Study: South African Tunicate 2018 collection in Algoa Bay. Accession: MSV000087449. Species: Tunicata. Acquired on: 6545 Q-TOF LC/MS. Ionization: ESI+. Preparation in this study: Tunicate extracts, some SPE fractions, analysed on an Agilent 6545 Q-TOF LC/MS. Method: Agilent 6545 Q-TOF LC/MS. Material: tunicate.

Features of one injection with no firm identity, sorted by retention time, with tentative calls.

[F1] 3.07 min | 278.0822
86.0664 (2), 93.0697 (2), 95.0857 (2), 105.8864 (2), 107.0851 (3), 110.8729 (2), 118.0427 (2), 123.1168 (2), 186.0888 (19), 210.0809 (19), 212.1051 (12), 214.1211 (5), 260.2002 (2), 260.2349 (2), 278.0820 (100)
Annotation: Fragments with one fitting formula: 95.0857 C7H11+, 93.0697 C7H9+.

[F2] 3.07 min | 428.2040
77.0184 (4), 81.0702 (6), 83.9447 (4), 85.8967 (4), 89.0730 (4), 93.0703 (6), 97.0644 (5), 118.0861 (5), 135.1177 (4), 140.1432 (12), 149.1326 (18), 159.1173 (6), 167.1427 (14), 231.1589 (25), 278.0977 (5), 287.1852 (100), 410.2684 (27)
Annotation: Neutral losses: C2H8NO4P to 287.1852. Tentative formulas, best first: C17H35NO9P+ 0.57. Assuming C17H35NO9P+: fragments: 287.1852 C15H27O5+, 231.1589 C12H23O4+, 167.1427 C11H19O+, 159.1173 C12H15+, 149.1326 C11H17+, 140.1432 C9H18N+, 135.1177 C10H15+, 118.0861 C5H12NO2+, 97.0644 C6H9O+, 93.0703 C7H9+, 81.0702 C6H9+.

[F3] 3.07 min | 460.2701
130.0649 (27, C9H8N+ indolylmethyl (quinolinium)), 159.0916 (4, C10H11N2+), 187.0873 (5, C11H11N2O+ (*CNC(=O)Cc1c[nH]c2ccccc12)), 215.1178 (100, C13H15N2O+ (*CCCNC(=O)Cc1c[nH]c2ccccc12)), 229.1340 (9, C14H17N2O+ (*CCCCNC(=O)Cc1c[nH]c2ccccc12)), 442.1717 (4), 460.2692 (92, C27H34N5O2+ precursor)
Annotation: Likely O=C(Cc1c[nH]c2ccccc12)NCCCCNCCCNC(=O)Cc1c[nH]c2ccccc12 (C27H33N5O2, [M+H]+). Class: Indoles and derivatives. Estimated probability 0.80.
Structure candidates for C27H33N5O2 [M+H]+, most likely first: O=C(Cc1c[nH]c2ccccc12)NCCCCNCCCNC(=O)Cc1c[nH]c2ccccc12 80% | not listed 20%

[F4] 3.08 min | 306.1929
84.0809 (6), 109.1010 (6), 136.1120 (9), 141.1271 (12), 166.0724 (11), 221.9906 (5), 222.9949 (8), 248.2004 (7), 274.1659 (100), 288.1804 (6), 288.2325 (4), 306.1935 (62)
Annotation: Neutral losses: CH4O to 274.1659. Fragments with one fitting formula: 136.1120 C9H14N+, 109.1010 C8H13+, 84.0809 C5H10N+.

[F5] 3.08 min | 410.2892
88.8674 (2), 91.9020 (2), 107.0859 (2, C8H11+), 111.0441 (3, C6H7O2+), 117.1048 (2), 145.1013 (3, C11H13+), 149.8895 (2), 155.0705 (13, C8H11O3+), 161.1186 (2), 173.0812 (11, C8H13O4+), 217.1062 (6, C10H17O5+ (loss of C13H23N)), 252.1590 (10, C14H22NO3+ (loss of C9H18O2)), 261.1340 (5), 305.1598 (3), 318.2051 (2), 333.3781 (2), 374.2332 (2), 392.2802 (7, C23H38NO4+ (loss of H2O)), 393.2121 (7), 410.2900 (100, C23H40NO5+ precursor)
Annotation: Ion formula probably C23H40NO5+. Estimated probability 0.79.

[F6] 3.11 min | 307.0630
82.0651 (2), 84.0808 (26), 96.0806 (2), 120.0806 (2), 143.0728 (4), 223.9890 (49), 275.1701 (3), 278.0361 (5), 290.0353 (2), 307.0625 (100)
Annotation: Tentative formulas, best first: C18H12ClN2O+ 0.81. If right, neutral C18H11ClN2O, [M+H]+. Assuming C18H12ClN2O+: fragment formulas: 290.0353 C18H9ClNO+, 278.0361 C17H9ClNO+.

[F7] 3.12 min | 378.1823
126.1273 (2), 138.0549 (4, C7H8NO2+), 154.1224 (28, C9H16NO+), 158.0600 (5, C10H8NO+), 235.0518 (2), 249.0679 (3, C12H10FN2O3+ (loss of C7H15NO)), 263.0706 (4, C14H12FO4+ (loss of C5H13N3)), 318.1255 (2), 360.1721 (62, C19H23FN3O3+ (loss of H2O)), 378.1821 (100, C19H25FN3O4+ precursor)
Annotation: Ion formula probably C19H25FN3O4+. Estimated probability 0.59.

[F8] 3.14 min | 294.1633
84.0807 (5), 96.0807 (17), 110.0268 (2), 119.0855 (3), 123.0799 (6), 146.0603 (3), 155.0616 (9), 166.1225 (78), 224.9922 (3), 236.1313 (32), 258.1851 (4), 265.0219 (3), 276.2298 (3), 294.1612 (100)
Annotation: Fragments with one fitting formula: 166.1225 C10H16NO+, 96.0807 C6H10N+, 84.0807 C5H10N+.

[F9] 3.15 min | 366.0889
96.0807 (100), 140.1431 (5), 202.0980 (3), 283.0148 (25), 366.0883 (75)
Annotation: Fragments with one fitting formula: 140.1431 C9H18N+, 96.0807 C6H10N+.

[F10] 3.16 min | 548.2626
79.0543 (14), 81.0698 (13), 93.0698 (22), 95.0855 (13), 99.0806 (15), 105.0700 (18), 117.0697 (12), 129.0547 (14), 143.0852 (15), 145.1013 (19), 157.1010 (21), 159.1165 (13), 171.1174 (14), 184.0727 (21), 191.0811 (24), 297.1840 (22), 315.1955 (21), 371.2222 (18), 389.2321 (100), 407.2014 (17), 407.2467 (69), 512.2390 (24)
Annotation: Fragments with one fitting formula: 171.1174 C13H15+, 159.1165 C12H15+, 157.1010 C12H13+, 145.1013 C11H13+, 143.0852 C11H11+, 129.0547 C6H9O3+, 117.0697 C9H9+, 105.0700 C8H9+, 99.0806 C6H11O+, 95.0855 C7H11+, 93.0698 C7H9+, 81.0698 C6H9+, 79.0543 C6H7+. Tentative formulas, best first: C24H42N3O9S+ 0.12.

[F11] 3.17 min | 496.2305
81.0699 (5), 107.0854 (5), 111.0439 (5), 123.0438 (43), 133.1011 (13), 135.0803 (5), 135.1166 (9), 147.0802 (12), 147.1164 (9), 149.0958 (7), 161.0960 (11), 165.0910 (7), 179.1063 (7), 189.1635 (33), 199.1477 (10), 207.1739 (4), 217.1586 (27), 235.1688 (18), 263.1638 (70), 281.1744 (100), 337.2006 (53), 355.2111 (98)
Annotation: Neutral losses: C2H8NO4P to 355.2111. Fragments with one fitting formula: 147.1164 C11H15+, 135.1166 C10H15+, 135.0803 C9H11O+, 133.1011 C10H13+, 123.0438 C7H7O2+, 81.0699 C6H9+. Tentative formulas, best first: C21H39NO10P+ 0.40.

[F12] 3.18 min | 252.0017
80.9479 (7), 81.0701 (3), 93.0700 (3, C7H9+ (loss of C4H2BrNO)), 114.0662 (2), 121.1007 (4), 130.0649 (7, C9H8N+ (loss of C2H3BrO)), 144.0806 (4, C10H10N+ (loss of CHBrO)), 145.0883 (3), 158.0604 (3, C10H8NO+ (loss of CH3Br)), 162.1272 (3), 172.0753 (3, C11H10NO+ (loss of HBr)), 173.0833 (47, C11H11NO+•), 205.0741 (4), 207.9755 (7, C9H7BrN+ (loss of C2H4O)), 208.9831 (36, C9H8BrN+•), 219.9754 (3), 220.1822 (3), 220.9834 (10, C10H8BrN+•), 234.2212 (5), 236.9550 (4), 236.9781 (68, C10H8BrNO+•), 252.0016 (100, C11H11BrNO+ precursor)
Annotation: C11H11BrNO+; most likely C11H10BrNO as [M+H]+. No structure assigned. Estimated probability 0.78.
Structure candidates for C11H10BrNO [M+H]+, most likely first: 6-bromo-4-methoxy-2-methylquinoline, COc1cc(C)nc2ccc(Br)cc12 19% | not listed 81%

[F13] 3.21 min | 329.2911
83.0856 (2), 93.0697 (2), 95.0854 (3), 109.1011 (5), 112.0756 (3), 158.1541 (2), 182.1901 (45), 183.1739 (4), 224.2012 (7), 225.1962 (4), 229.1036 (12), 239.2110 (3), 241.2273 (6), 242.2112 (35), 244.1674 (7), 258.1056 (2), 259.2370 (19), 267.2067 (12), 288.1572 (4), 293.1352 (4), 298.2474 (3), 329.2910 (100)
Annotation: Fragments with one fitting formula: 158.1541 C9H20NO+, 112.0756 C6H10NO+, 109.1011 C8H13+, 95.0854 C7H11+. Tentative formulas, best first: C17H37N4O2+ 0.12.

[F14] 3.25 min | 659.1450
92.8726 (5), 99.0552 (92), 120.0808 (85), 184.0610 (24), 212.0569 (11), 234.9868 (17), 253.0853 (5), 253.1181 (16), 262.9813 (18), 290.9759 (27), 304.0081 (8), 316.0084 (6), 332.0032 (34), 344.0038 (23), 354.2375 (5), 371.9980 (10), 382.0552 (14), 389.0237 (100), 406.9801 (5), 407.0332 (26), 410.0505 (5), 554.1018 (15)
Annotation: Fragments with one fitting formula: 120.0808 C8H10N+, 99.0552 C4H7N2O+. Tentative formulas, best first: C21H32N4O18P+ 0.24.

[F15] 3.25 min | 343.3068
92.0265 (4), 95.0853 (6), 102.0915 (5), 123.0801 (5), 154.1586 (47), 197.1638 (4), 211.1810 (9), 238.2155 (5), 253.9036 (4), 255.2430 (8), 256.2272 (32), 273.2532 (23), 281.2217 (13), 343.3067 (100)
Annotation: Tentative formulas, best first: C18H39N4O2+ 0.62. If right, neutral C18H38N4O2, [M+H]+. Assuming C18H39N4O2+: fragments: 273.2532 C15H33N2O2+, 256.2272 C15H30NO2+, 255.2430 C15H31N2O+, 238.2155 C15H28NO+, 211.1810 C12H23N2O+, 197.1638 C11H21N2O+, 154.1586 C10H20N+, 123.0801 C8H11O+, 102.0915 C5H12NO+, 95.0853 C7H11+.

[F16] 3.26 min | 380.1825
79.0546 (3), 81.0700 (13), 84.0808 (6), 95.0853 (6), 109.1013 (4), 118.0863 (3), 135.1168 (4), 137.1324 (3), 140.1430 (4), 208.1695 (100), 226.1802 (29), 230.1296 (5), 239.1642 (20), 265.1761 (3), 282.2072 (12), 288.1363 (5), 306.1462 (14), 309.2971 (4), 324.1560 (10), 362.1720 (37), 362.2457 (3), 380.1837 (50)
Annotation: Neutral losses: H2O to 362.1720, C2H8NO4P to 239.1642. Fragments with one fitting formula: 95.0853 C7H11+, 84.0808 C5H10N+, 81.0700 C6H9+. Tentative formulas, best first: C16H31NO7P+ 0.43; C21H27NNaO4+ 0.13; C18H26N3O6+ 0.08.

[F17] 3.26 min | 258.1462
101.0595 (4), 111.0802 (22, C7H11O+ (loss of C7H10NNaO)), 113.0595 (37, C6H9O2+ (loss of C8H12NNa)), 152.0485 (4), 177.1270 (3), 195.1371 (5, C12H19O2+ (loss of C2H2NNa)), 205.1212 (4, C13H17O2+ (loss of CH4NNa)), 212.2010 (7), 214.1564 (100, C13H21NNa+ (loss of CO2)), 223.1324 (15), 241.1432 (14, C14H20NNaO+•), 258.1459 (33, C14H21NNaO2+ precursor)
Annotation: C14H21NNaO2+; most likely C14H21NO2 as [M+Na]+. No structure assigned. Estimated probability 0.78.
Structure candidates for C14H21NO2 [M+Na]+, most likely first: benzyl N-hexylcarbamate, CCCCCCNC(=O)OCc1ccccc1 16% | not listed 84%

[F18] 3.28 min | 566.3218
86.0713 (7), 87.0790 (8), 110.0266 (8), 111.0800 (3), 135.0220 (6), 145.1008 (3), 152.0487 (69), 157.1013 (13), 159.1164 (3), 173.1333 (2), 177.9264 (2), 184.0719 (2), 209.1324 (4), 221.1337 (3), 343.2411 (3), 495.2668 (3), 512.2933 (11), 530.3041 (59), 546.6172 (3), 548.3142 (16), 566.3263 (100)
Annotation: Fragments with one fitting formula: 157.1013 C12H13+, 86.0713 C3H8N3+.

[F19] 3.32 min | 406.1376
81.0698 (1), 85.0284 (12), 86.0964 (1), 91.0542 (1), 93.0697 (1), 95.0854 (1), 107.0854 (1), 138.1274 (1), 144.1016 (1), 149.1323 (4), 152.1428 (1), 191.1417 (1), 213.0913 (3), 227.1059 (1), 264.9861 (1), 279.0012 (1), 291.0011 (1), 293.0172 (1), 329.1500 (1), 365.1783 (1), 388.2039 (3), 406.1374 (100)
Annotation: Fragments with one fitting formula: 149.1323 C11H17+, 138.1274 C9H16N+, 107.0854 C8H11+, 95.0854 C7H11+, 93.0697 C7H9+, 91.0542 C7H7+, 85.0284 C4H5O2+.

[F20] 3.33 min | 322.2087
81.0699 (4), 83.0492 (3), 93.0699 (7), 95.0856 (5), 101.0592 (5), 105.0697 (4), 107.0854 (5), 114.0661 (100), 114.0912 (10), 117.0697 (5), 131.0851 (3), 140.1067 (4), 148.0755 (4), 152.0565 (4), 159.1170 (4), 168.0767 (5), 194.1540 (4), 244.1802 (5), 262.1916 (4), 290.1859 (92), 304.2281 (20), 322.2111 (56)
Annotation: Fragments with one fitting formula: 117.0697 C9H9+, 114.0912 C6H12NO+, 114.0661 C4H8N3O+, 107.0854 C8H11+, 93.0699 C7H9+.

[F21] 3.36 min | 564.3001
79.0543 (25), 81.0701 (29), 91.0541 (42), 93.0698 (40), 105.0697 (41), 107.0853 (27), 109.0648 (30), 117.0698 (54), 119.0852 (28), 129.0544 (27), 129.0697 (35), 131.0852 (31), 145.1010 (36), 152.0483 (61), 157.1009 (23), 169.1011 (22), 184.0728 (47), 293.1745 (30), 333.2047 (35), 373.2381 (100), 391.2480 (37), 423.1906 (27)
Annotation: Fragments with one fitting formula: 169.1011 C13H13+, 157.1009 C12H13+, 145.1010 C11H13+, 131.0852 C10H11+, 129.0697 C10H9+, 119.0852 C9H11+, 117.0698 C9H9+, 109.0648 C7H9O+, 107.0853 C8H11+, 105.0697 C8H9+, 93.0698 C7H9+, 91.0541 C7H7+, 81.0701 C6H9+, 79.0543 C6H7+.

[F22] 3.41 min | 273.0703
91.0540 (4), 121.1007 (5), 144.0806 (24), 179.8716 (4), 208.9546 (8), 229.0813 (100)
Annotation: Neutral losses: CO2 to 229.0813. Fragments with one fitting formula: 144.0806 C10H10N+. Tentative formulas, best first: C10H13N2O7+ 0.24.
